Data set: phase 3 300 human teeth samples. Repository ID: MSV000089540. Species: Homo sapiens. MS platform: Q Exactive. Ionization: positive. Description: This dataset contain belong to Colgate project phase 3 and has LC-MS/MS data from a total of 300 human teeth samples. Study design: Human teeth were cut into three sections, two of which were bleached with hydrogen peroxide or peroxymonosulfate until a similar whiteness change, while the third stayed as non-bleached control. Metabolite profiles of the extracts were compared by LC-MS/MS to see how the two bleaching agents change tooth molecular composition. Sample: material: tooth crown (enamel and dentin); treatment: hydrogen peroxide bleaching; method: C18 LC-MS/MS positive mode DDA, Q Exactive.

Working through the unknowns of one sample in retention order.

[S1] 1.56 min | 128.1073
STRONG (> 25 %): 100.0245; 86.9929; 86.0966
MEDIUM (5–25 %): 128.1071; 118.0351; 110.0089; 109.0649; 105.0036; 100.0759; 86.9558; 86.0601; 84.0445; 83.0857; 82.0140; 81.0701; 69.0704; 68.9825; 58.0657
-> Composition C7H14NO+; not identified further. May be an in-source fragment.

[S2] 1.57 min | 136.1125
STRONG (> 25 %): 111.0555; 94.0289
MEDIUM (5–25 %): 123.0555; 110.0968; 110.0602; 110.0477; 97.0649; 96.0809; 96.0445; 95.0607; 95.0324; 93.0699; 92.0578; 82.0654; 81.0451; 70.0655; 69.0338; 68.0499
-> Composition C9H14N+; not identified further. This scan alone may not settle the call. Some main peaks are unassigned, so the spectrum may be mixed.

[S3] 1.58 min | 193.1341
STRONG (> 25 %): 178.1231; 178.0863; 177.1026 [C10H13N2O+ (CH4 lost)]; 177.0659; 167.1184 [C9H15N2O+ (C2H2 lost)]; 151.0868 [C8H11N2O+ (C3H6 lost)]; 150.0922 [C9H12NO+ (C2H5N lost)]; 150.0746; 149.0713 [C8H9N2O+ (C3H8 lost)]; 139.0871 [C7H11N2O+ (C4H6 lost)]; 136.0762 [C8H10NO+ (C3H7N lost)]; 135.0918 [C8H11N2+ (C3H6O lost)]; 124.0760 [C7H10NO+ (C4H7N lost)]; 121.0844; 121.0651 [C8H9O+ (C3H8N2 lost)]; 120.0811 [C8H10N+ (C3H7NO lost)]; 108.0449 [C6H6NO+ (C5H11N lost)]; 70.0656 [C4H8N+ (C7H9NO lost)]
-> Likely formula C11H16N2O ([M+H]+, ion C11H17N2O+). This scan alone may not settle the call. (p = 0.73)

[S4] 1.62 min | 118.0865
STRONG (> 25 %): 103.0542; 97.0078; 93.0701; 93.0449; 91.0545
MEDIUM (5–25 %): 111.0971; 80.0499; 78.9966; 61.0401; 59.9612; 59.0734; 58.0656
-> Tentative composition C5H12NO2+. This scan alone may not settle the call. Some main peaks are unassigned, so the spectrum may be mixed.

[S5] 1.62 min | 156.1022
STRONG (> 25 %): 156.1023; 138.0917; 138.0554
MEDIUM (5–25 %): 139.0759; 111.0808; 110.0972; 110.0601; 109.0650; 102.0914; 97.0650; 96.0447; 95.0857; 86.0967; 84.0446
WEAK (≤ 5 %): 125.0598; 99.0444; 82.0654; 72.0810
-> Likely formula C8H13NO2 ([M+H]+, ion C8H14NO2+).

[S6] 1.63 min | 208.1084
STRONG (> 25 %): 193.1341; 193.0974; 167.1181; 165.1025 [C9H13N2O+ (HNCO lost)]; 149.0601 [C9H9O2+ (CH5N3 lost)]; 113.0712 [C5H9N2O+ (C5H5NO lost)]; 70.0655 [C4H8N+ (C6H6N2O2 lost)]
MEDIUM (5–25 %): 192.1022; 191.1184; 179.0813 [C9H11N2O2+ (CH3N lost)]; 151.0867 [C8H11N2O+ (C2H3NO lost)]; 150.0916 [C9H12NO+ (CH2N2O lost)]; 141.0661 [C6H9N2O2+ (C4H5N lost)]; 121.0844; 112.1123 [C7H14N+ (C3N2O2 lost)]; 105.0337 [C7H5O+ (C3H9N3O lost)]; 95.0604 [C5H7N2+ (C5H7NO2 lost)]; 72.0810 [C4H10N+ (C6H4N2O2 lost)]
-> Likely formula C10H13N3O2 ([M+H]+, ion C10H14N3O2+). This scan alone may not settle the call. (p = 0.79)

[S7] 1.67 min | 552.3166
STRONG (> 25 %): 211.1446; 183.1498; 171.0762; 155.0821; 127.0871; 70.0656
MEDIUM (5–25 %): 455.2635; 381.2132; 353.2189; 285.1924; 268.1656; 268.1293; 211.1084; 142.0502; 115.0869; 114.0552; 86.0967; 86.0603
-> Small ions: 155.0821 C7H11N2O2+, 142.0502 C6H8NO3+, 127.0871 C6H11N2O+, 115.0869 C5H11N2O+, 114.0552 C5H8NO2+, 86.0967 C5H12N+, 86.0603 C4H8NO+, 70.0656 C4H8N+.

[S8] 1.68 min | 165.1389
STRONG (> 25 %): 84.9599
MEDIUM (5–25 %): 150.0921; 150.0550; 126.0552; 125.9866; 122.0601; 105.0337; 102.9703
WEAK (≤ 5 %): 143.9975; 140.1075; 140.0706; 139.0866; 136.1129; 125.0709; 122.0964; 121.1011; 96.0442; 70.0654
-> Tentative composition C10H17N2+. This scan alone may not settle the call. Some main peaks are unassigned, so the spectrum may be mixed.

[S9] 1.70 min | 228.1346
STRONG (> 25 %): 228.1344 [C10H18N3O3+ (precursor)]; 86.0966 [C5H12N+ (C5H6N2O3 lost)]
MEDIUM (5–25 %): 200.1394 [C9H18N3O2+ (CO lost)]; 168.1139 [C8H14N3O+ (C2H4O2 lost)]; 166.0863 [C9H12NO2+ (CH6N2O lost)]; 151.0758 [C9H11O2+ (CH7N3O lost)]; 149.0595 [C9H9O2+ (CH9N3O lost)]; 123.0806; 116.0707 [C5H10NO2+ (C5H8N2O lost)]; 110.0601 [C6H8NO+ (C4H10N2O2 lost)]; 109.0650 [C7H9O+ (C3H9N3O2 lost)]; 84.0808 [C5H10N+ (C5H8N2O3 lost)]; 72.0809 [C4H10N+ (C6H8N2O3 lost)]; 70.0656 [C4H8N+ (C6H10N2O3 lost)]
WEAK (≤ 5 %): 211.1441; 154.0862 [C8H12NO2+ (C2H6N2O lost)]; 101.0598 [C5H9O2+ (C5H9N3O lost)]; 86.0600 [C4H8NO+ (C6H10N2O2 lost)]
-> Tentative composition C10H18N3O3+. This ion alone may not settle the call. (p = 0.88)

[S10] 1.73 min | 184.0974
STRONG (> 25 %): 166.0866 [C9H12NO2+ (H2O lost)]; 138.0919 [C8H12NO+ (CH2O2 lost)]; 123.0807; 101.9501
MEDIUM (5–25 %): 184.0991 [C9H14NO3+ (precursor)]; 168.1024; 140.1072 [C8H14NO+ (CO2 lost)]; 137.0969; 124.0762 [C7H10NO+ (C2H4O2 lost)]; 119.9606; 113.9640; 110.0600 [C6H8NO+ (C3H6O2 lost)]; 108.0447 [C6H6NO+ (C3H8O2 lost)]; 98.0603 [C5H8NO+ (C4H6O2 lost)]; 95.0856 [C7H11+ (C2H3NO3 lost)]; 86.0966 [C5H12N+ (C4H2O3 lost)]; 84.9599; 70.0655 [C4H8N+ (C5H6O3 lost)]
-> Likely formula C9H13NO3 ([M+H]+, ion C9H14NO3+). (p = 0.80)

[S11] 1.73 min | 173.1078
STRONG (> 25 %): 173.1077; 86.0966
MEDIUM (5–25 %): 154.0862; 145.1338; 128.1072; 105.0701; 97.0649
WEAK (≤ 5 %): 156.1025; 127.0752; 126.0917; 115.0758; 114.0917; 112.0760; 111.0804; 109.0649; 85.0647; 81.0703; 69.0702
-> Tentative composition C11H13N2+.

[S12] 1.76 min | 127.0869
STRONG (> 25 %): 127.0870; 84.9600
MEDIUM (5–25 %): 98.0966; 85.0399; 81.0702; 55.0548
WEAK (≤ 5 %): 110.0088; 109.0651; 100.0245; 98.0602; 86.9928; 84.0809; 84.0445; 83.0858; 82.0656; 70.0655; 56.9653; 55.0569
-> Likely formula C6H10N2O ([M+H]+, ion C6H11N2O+).

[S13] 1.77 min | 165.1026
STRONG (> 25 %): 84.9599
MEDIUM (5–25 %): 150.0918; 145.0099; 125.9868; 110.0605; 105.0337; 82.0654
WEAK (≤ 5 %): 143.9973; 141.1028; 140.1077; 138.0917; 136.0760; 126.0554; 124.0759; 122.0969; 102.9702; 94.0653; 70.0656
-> Composition C9H13N2O+; not identified further. This scan alone may not settle the call. Some main peaks are unassigned, so the spectrum may be mixed.

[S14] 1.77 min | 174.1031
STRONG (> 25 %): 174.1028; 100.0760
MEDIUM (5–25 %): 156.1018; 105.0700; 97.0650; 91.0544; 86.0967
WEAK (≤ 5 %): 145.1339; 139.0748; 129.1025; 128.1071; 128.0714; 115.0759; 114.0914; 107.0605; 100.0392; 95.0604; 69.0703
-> Small ions: 107.0605 C6H7N2+, 105.0700 C8H9+, 97.0650 C6H9O+, 95.0604 C5H7N2+, 91.0544 C7H7+, 86.0967 C5H12N+, 69.0703 C5H9+.

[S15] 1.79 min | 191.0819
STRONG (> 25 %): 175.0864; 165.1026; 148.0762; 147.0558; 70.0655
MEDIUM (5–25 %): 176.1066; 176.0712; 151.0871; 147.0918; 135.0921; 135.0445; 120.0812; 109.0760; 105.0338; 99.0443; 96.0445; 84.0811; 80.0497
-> Composition C10H11N2O2+; not identified further. This scan alone may not settle the call.

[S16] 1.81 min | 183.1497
STRONG (> 25 %): 183.1497 [C10H19N2O+ (precursor)]; 141.9591; 123.0807; 113.9641; 86.0966 [C5H12N+ (C5H7NO lost)]; 70.0655 [C4H8N+ (C6H11NO lost)]
MEDIUM (5–25 %): 166.0865; 159.9690; 155.1183 [C8H15N2O+ (C2H4 lost)]; 138.0917 [C8H12NO+ (C2H7N lost)]; 131.9749; 124.0758 [C7H10NO+ (C3H9N lost)]; 109.0763 [C6H9N2+ (C4H10O lost)]; 101.9501; 98.0602 [C5H8NO+ (C5H11N lost)]; 95.0859 [C7H11+ (C3H8N2O lost)]; 72.9376; 72.0812 [C4H10N+ (C6H9NO lost)]
-> Tentative composition C10H19N2O+. (p = 0.87)

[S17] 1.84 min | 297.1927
STRONG (> 25 %): 169.1339 [C9H17N2O+ (C5H8N2O2 lost)]; 70.0655 [C4H8N+]
MEDIUM (5–25 %): 226.1551 [C11H20N3O2+ (C3H5NO lost)]; 155.0815 [C7H11N2O2+ (C7H14N2O lost)]; 127.0868 [C6H11N2O+ (C8H14N2O2 lost)]; 101.0713 [C4H9N2O+ (C10H16N2O2 lost)]; 72.0812 [C4H10N+]
WEAK (≤ 5 %): 170.1375; 143.1181 [C7H15N2O+ (C7H10N2O2 lost)]; 140.0714; 129.1025; 129.0663 [C5H9N2O2+ (C9H16N2O lost)]; 124.0758; 100.0758 [C5H10NO+ (C9H15N3O2 lost)]; 96.0444; 86.0969; 86.0601; 84.0810
-> Tentative composition C14H25N4O3+. (p = 0.77)

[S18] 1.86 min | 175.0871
STRONG (> 25 %): 120.0811 [C8H10N+ (C2HNO lost)]
MEDIUM (5–25 %): 160.1126; 160.0761; 109.0763 [C6H9N2+ (C4H2O lost)]
WEAK (≤ 5 %): 159.0923; 159.0801; 150.0913; 149.1076; 149.0711; 135.0918; 134.0965; 132.0811; 128.9506; 121.0842; 118.0652; 105.0697; 95.0604; 70.0654
-> Likely formula C10H10N2O ([M+H]+, ion C10H11N2O+). This scan alone may not settle the call. (p = 0.81).
Possible structures for C10H10N2O [M+H]+ (probability): edaravone, CC1=NN(c2ccccc2)C(=O)C1: 30% | N-(1H-indol-3-ylmethyl)formamide, O=CNCc1c[nH]c2ccccc12: 4% | not listed: 66%

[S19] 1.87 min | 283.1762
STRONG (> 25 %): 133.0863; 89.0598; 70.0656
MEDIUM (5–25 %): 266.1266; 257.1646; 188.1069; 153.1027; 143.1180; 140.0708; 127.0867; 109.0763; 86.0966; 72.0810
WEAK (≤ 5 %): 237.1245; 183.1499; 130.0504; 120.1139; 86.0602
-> Candidate ion formulas, none certain: C13H23N4O3+ (score 0.64, explains 88%). The first would be C13H22N4O3 as [M+H]+. If C13H23N4O3+: peaks explained: 237.1245 C12H17N2O3+, 188.1069 C12H14NO+, 183.1499 C10H19N2O+, 153.1027 C8H13N2O+, 143.1180 C7H15N2O+, 140.0708 C7H10NO2+, 130.0504 C5H8NO3+, 127.0867 C6H11N2O+, 120.1139 C4H14N3O+, 109.0763 C6H9N2+, 86.0966 C5H12N+, 86.0602 C4H8NO+, 72.0810 C4H10N+, 70.0656 C4H8N+.

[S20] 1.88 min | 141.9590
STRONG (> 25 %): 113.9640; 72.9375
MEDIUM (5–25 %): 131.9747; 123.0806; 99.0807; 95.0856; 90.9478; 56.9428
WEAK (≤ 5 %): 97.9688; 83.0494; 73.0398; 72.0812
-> Reads as iron adduct ion (FeC3H4NO2+). (p = 0.97)

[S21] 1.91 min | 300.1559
STRONG (> 25 %): 197.1291 [C10H17N2O2+ (C3H5NO3 lost)]; 89.0599 [C4H9O2+]; 86.0967 [C5H12N+]
MEDIUM (5–25 %): 225.1239 [C11H17N2O3+ (C2H5NO2 lost)]; 155.0818 [C7H11N2O2+ (C6H11NO3 lost)]; 141.0663 [C6H9N2O2+ (C7H13NO3 lost)]; 133.0861 [C6H13O3+ (C7H9N3O2 lost)]; 129.0663 [C5H9N2O2+ (C8H13NO3 lost)]; 127.0868 [C6H11N2O+ (C7H11NO4 lost)]; 126.0552 [C6H8NO2+ (C7H14N2O3 lost)]; 98.0602 [C5H8NO+]; 86.0603 [C4H8NO+]; 84.0810 [C5H10N+]; 84.0447 [C4H6NO+]; 76.0396 [C2H6NO2+]; 75.0556 [C2H7N2O+]; 72.0812 [C4H10N+]; 70.0656 [C4H8N+]
-> Likely formula C13H21N3O5 ([M+H]+, ion C13H22N3O5+). (p = 0.78)

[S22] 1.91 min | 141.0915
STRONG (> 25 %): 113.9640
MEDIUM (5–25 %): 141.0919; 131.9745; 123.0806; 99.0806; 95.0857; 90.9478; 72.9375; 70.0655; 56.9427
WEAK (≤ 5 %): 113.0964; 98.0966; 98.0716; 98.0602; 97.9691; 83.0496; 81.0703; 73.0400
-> Likely formula C8H12O2 ([M+H]+, ion C8H13O2+).

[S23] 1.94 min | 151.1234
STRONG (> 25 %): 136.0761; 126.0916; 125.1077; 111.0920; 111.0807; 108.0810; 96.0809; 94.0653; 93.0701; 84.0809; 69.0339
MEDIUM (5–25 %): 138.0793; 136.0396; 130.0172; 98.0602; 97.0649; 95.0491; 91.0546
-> Tentative composition C9H15N2+. This scan alone may not settle the call. Some main peaks are unassigned, so the spectrum may be mixed.

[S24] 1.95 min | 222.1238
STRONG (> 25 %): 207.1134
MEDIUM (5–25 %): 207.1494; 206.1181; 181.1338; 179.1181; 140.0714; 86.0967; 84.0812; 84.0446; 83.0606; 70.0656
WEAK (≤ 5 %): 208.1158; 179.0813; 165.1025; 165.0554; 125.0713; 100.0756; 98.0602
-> Tentative composition C11H16N3O2+.

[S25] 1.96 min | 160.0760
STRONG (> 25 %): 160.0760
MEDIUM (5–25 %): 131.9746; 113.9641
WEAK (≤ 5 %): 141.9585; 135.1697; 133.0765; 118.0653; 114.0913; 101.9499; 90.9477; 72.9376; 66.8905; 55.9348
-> Tentative composition C10H10NO+. This scan alone may not settle the call.
